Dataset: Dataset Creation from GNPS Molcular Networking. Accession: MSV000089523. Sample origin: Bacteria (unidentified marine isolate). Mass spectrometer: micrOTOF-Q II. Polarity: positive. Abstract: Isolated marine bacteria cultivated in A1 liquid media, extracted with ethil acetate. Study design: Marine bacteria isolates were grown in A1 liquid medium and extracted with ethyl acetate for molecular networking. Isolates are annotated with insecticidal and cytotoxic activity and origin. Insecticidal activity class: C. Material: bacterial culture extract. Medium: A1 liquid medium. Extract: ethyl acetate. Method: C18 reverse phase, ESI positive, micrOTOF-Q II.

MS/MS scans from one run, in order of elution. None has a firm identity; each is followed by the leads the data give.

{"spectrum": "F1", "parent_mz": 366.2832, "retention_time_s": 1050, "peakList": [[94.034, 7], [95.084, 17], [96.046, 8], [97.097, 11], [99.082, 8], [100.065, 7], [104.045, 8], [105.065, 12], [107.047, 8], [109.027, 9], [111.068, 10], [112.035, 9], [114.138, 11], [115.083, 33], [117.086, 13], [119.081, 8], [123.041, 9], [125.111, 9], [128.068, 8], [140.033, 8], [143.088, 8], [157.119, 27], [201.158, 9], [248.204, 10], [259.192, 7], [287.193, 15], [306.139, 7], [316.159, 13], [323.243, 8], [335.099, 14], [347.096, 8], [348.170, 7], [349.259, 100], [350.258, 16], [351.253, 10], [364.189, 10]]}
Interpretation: Low-mass fragments fit 96.046 C5H6NO+.

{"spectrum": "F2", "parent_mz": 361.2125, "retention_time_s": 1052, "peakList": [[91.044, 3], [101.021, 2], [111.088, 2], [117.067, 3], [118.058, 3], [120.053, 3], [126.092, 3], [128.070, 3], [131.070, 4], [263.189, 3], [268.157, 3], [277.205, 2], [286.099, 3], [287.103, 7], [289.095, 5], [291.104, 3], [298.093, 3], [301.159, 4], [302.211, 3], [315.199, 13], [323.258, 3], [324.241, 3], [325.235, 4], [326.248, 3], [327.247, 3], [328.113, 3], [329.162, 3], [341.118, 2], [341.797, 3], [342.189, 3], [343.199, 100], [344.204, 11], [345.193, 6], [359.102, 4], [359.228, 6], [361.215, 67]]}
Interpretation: Best ion formula, uncertain: C20H29N2O4+.
Peaks:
343.199: C20H27N2O3+ (loss of H2O)

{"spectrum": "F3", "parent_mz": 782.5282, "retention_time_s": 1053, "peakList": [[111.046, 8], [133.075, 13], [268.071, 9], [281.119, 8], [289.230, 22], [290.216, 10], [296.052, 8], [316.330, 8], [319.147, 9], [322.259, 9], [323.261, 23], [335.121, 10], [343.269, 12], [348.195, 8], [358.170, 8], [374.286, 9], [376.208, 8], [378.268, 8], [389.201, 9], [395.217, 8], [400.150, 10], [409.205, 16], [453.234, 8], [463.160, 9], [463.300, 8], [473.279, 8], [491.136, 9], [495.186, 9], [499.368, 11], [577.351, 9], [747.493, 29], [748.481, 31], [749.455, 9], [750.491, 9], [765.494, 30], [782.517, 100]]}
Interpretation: Mass differences fit NH3 to 765.494, H2O + NH3 to 747.493.

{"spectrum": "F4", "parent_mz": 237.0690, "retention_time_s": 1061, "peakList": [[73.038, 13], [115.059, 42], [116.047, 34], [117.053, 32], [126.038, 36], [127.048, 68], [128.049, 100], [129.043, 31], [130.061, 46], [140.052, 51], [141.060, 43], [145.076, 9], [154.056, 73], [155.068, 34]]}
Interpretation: Ranked ion formulas (unconfirmed): C11H13N2O2S+, score 0.67. If right, neutral C11H12N2O2S, [M+H]+. Assuming C11H13N2O2S+: fragments: 145.076 C9H9N2+, 140.052 C7H10NS+, 129.043 C8H5N2+, 128.049 C9H6N+, 127.048 C5H7N2O2+, 126.038 C6H8NS+, 116.047 C8H6N+, 73.038 C2H5N2O+.

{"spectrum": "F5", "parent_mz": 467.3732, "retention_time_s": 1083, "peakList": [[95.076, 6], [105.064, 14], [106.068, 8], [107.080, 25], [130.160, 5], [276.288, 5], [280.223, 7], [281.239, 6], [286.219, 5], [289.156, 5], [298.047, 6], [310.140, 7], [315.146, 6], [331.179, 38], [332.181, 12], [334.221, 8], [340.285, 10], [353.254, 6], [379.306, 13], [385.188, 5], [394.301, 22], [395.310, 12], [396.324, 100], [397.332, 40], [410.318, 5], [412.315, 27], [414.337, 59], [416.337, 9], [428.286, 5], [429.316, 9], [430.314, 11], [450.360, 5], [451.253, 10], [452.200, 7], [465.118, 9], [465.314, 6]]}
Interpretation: Low-mass fragments fit 130.160 C8H20N+, 105.064 C3H9N2O2+.

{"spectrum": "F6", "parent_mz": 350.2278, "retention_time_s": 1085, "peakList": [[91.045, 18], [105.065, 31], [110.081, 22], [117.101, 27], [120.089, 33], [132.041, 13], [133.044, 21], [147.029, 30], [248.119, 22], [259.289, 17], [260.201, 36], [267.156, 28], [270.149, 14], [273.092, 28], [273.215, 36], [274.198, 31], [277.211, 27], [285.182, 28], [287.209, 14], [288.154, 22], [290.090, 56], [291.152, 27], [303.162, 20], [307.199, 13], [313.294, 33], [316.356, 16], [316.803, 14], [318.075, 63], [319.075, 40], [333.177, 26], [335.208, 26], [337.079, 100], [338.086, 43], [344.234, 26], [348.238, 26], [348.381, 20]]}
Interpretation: Mass differences fit C3H9N to 291.152. Low-mass fragments fit 117.101 C5H13N2O+.

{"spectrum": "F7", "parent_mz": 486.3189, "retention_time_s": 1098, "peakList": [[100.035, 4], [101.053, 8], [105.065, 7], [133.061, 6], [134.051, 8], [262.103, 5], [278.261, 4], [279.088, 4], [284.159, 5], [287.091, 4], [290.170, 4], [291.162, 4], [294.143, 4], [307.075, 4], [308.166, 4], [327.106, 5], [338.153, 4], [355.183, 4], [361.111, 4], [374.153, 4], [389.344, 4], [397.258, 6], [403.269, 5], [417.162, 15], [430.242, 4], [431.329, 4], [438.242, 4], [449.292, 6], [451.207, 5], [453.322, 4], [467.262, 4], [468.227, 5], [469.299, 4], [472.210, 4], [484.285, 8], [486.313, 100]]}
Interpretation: Ion formula C27H45NNaO5+; adduct and structure open. Another ion of the same compound would help confirm this.

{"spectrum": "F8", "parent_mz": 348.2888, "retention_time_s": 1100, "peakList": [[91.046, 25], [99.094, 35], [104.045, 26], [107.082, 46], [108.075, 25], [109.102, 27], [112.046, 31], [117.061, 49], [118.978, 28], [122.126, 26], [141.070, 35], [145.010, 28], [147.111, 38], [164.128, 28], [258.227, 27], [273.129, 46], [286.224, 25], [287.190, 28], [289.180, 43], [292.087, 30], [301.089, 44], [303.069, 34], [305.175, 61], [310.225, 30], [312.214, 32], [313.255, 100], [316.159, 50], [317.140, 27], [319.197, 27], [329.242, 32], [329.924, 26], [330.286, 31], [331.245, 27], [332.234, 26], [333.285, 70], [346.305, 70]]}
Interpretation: Best ion formula, uncertain: C22H38NO2+. Another ion of the same compound would help confirm this. Some main peaks are unassigned, so the spectrum may be mixed.

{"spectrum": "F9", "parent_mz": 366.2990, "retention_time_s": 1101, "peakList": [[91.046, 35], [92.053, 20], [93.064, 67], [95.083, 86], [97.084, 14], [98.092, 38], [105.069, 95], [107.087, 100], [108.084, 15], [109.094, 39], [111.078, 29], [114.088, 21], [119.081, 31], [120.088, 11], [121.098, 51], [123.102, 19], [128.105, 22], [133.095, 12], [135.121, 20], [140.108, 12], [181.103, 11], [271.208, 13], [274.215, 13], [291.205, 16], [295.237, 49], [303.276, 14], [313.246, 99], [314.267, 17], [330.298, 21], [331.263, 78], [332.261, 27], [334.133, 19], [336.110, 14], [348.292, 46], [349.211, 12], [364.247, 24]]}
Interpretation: Best ion formula, uncertain: C22H40NO3+. Some main peaks are unassigned, so the spectrum may be mixed.

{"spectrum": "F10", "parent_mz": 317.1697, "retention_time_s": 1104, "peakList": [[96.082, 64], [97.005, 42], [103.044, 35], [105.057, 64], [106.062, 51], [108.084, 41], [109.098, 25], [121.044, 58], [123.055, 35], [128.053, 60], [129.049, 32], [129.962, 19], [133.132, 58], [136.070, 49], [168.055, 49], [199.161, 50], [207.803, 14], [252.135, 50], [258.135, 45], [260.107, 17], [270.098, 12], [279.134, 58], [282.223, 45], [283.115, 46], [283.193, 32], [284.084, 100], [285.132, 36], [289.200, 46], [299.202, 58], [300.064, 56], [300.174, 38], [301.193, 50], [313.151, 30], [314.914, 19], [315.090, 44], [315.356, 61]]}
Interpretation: Low-mass fragments fit 133.132 C6H17N2O+, 96.082 C6H10N+.

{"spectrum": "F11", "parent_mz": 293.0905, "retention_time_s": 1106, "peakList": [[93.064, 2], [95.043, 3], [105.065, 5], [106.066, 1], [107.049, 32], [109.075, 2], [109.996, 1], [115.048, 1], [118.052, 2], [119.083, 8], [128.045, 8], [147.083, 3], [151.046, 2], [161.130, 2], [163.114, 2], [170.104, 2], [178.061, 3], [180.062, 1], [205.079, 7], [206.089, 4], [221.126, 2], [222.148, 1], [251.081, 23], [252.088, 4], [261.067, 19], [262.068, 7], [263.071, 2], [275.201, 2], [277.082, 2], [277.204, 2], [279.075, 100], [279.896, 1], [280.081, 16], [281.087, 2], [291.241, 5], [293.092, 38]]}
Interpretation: Ion C17H13N2O3+, likely [M+H]+ of C17H12N2O3; structure open.
Peaks:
293.092: C17H13N2O3+ precursor
279.075: C16H11N2O3+ (loss of CH2)
261.067: C16H9N2O2+ (loss of CH4O)
251.081: C15H11N2O2+ (loss of C2H2O)
107.049: C7H7O+ (loss of C10H6N2O2)
Structure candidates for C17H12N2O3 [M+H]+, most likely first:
0.43 methyl 1-(furan-3-yl)-9H-pyrido[3,4-b]indole-3-carboxylate, COC(=O)c1cc2c([nH]c3ccccc32)c(-c2ccoc2)n1
0.18 methyl 1-(furan-2-yl)-9H-pyrido[3,4-b]indole-3-carboxylate, COC(=O)c1cc2c([nH]c3ccccc32)c(-c2ccco2)n1
0.07 COC(=O)c1ccnc2cc(-c3cc4ccccc4o3)[nH]c12
0.32 something else

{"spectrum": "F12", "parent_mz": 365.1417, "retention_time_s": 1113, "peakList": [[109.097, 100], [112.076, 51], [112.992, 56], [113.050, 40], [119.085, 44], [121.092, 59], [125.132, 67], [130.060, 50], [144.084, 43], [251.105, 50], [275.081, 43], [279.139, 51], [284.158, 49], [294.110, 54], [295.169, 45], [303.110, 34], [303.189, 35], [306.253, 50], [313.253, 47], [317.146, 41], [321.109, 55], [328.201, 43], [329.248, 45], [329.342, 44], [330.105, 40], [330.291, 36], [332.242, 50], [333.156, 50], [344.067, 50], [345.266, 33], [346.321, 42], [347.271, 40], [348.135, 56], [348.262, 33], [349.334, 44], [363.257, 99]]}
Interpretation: Mass differences fit H2O + NH3 to 330.105, C3H2O3 to 279.139. Low-mass fragments fit 125.132 C9H17+.

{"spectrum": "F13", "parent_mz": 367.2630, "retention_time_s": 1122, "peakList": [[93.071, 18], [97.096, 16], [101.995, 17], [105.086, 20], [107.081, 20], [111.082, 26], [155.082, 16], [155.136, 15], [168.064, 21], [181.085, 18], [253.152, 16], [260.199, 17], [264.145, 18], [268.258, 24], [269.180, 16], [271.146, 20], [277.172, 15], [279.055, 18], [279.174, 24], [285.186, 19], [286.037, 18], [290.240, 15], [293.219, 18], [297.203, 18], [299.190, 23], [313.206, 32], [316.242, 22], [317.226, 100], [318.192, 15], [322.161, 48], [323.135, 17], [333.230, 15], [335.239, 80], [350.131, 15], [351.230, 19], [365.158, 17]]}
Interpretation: Best ion formula, uncertain: C25H35O2+. Possibly formed in the source. Some main peaks are unassigned, so the spectrum may be mixed.

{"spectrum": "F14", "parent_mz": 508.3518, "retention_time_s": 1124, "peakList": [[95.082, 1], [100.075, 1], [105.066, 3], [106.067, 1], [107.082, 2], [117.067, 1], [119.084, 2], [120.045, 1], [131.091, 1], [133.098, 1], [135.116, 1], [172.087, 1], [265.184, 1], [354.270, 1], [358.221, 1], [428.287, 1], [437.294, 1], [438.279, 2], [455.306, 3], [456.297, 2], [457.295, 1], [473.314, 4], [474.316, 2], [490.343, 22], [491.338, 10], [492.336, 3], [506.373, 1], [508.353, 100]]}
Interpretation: Mass differences fit H2O to 490.343, H2O + NH3 to 473.314.

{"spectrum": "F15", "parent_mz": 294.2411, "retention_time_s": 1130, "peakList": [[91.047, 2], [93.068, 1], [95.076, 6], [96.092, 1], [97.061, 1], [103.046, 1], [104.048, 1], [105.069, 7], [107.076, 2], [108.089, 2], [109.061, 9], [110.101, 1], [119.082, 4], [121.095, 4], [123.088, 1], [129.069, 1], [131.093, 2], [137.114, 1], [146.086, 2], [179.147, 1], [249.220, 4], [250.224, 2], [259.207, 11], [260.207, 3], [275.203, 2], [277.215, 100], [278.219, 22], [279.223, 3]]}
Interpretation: Best ion formula, uncertain: C18H32NO2+.
Peaks:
277.215: C18H29O2+ (loss of NH3)
259.207: C18H27O+ (loss of H2O + NH3)
105.069: C8H9+ (loss of C10H23NO2)

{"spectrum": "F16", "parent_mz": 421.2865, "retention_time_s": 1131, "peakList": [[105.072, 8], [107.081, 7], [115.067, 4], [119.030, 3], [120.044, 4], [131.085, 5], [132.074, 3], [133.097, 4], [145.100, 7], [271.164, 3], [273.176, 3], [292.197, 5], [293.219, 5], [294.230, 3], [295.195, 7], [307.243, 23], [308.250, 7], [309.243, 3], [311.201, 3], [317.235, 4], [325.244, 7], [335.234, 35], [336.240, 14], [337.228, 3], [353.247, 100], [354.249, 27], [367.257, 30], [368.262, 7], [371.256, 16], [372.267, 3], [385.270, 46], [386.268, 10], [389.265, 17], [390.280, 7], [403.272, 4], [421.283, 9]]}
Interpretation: Ranked ion formulas (unconfirmed): C20H41N2O7+, score 0.10.
